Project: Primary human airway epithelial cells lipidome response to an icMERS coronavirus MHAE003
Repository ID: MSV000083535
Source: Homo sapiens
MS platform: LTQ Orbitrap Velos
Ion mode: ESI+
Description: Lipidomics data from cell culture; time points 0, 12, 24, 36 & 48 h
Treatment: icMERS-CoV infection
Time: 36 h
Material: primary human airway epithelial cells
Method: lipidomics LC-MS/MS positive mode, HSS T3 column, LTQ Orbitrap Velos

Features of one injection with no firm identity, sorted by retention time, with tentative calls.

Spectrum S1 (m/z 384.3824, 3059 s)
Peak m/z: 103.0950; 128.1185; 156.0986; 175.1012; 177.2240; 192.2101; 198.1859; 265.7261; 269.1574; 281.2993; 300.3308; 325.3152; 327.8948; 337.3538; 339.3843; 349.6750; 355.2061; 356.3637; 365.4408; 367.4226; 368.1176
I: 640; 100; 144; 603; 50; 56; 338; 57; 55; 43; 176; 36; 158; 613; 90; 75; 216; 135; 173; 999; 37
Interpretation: Tentative composition C24H50NO2+. Much of the strong signal is not assigned to this ion.

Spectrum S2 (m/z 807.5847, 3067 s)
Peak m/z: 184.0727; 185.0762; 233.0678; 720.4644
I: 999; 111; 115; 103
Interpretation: Probably PC 34:2;O2, C42H80NO10P, as [M+NH4]+. Confidence 0.83.
Peaks:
  184.0727: C5H15NO4P+
  233.0678: C8H14N2O4P+

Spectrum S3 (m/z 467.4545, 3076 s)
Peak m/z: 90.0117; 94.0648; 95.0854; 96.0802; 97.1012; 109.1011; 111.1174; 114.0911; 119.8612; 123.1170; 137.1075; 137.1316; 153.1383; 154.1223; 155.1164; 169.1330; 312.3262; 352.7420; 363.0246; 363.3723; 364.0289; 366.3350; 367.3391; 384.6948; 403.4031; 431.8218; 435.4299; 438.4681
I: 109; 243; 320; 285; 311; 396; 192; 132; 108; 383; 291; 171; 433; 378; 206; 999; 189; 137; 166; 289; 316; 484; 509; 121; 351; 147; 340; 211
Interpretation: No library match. No formula scored well. Mass differences fit CH4O to 435.4299. Fragments with one fitting formula: 154.1223 C9H16NO+, 153.1383 C9H17N2+, 137.1316 C10H17+, 137.1075 C8H13N2+, 123.1170 C9H15+, 114.0911 C6H12NO+, 109.1011 C8H13+, 97.1012 C7H13+, 96.0802 C6H10N+, 95.0854 C7H11+, 94.0648 C6H8N+.

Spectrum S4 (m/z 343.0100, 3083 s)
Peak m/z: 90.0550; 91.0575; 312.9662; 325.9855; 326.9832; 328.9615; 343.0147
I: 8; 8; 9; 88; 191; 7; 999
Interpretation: Reads as inorganic or metal-containing ion. Confidence 0.80.

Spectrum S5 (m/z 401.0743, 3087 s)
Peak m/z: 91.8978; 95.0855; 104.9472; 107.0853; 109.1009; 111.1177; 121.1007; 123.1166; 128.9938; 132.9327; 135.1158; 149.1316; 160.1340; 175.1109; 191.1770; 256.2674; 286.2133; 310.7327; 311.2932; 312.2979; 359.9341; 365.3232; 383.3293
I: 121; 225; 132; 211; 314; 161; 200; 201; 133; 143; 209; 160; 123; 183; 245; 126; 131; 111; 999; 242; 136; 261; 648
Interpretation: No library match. No formula scored well. Fragments with one fitting formula: 149.1316 C11H17+, 135.1158 C10H15+, 123.1166 C9H15+, 121.1007 C9H13+, 109.1009 C8H13+, 107.0853 C8H11+, 95.0855 C7H11+.

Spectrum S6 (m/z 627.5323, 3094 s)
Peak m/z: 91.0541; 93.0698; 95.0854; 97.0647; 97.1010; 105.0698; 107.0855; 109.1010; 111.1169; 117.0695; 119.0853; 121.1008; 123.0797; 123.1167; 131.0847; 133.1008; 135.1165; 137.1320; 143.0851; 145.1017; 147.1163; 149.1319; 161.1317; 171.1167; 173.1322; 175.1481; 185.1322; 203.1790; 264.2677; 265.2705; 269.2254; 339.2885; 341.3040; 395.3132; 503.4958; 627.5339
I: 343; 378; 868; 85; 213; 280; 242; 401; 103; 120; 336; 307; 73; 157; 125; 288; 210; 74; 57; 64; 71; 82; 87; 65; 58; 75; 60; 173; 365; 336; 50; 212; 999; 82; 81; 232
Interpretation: Tentative composition C41H71O4+. A better scan would help confirm this. Confidence 0.66.
Peaks:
  91.0541: C7H7+
  93.0698: C7H9+
  95.0854: C7H11+
  97.0647: C6H9O+
  97.1010: C7H13+
  105.0698: C8H9+
  107.0855: C8H11+
  109.1010: C8H13+
  111.1169: C8H15+
  117.0695: C9H9+
  119.0853: C9H11+
  121.1008: C9H13+
  123.0797: C8H11O+
  123.1167: C9H15+
  131.0847: C10H11+
  133.1008: C10H13+
  135.1165: C10H15+
  137.1320: C10H17+
  143.0851: C11H11+
  145.1017: C11H13+
  147.1163: C11H15+
  149.1319: C11H17+
  161.1317: C12H17+
  171.1167: C13H15+
  173.1322: C13H17+
  175.1481: C13H19+
  185.1322: C14H17+
  203.1790: C15H23+
  269.2254: C20H29+
  339.2885: C21H39O3+
  341.3040: C21H41O3+
  395.3132: C24H43O4+
  627.5339: precursor

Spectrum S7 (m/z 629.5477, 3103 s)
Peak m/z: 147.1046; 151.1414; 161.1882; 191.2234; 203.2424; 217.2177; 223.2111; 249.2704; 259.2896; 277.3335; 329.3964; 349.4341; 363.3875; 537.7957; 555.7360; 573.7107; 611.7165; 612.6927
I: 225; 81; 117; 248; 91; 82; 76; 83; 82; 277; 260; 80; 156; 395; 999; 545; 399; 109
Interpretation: The ion is C41H73O4+. A better scan would help confirm this.

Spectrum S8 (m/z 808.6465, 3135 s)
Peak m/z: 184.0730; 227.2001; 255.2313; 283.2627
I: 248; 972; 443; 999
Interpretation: Likely CCCCCCCCCCCCCCCC(=O)OCCOCCOCCOCCOCCOCCOCCOCCOC(=O)CCCCCCCCCCC or a close isomer (C44H86O11, [M+NH4]+). Class: Glycerolipids. Confidence 0.79.
Chance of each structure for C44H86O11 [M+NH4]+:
  CCCCCCCCCCCCCCCC(=O)OCCOCCOCCOCCOCCOCCOCCOCCOC(=O)CCCCCCCCCCC, p=79%
  other, p=21%
Peaks:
  184.0730: C9H12O4+•
  227.2001: C14H27O2+
  255.2313: C16H31O2+
  283.2627: C18H35O2+
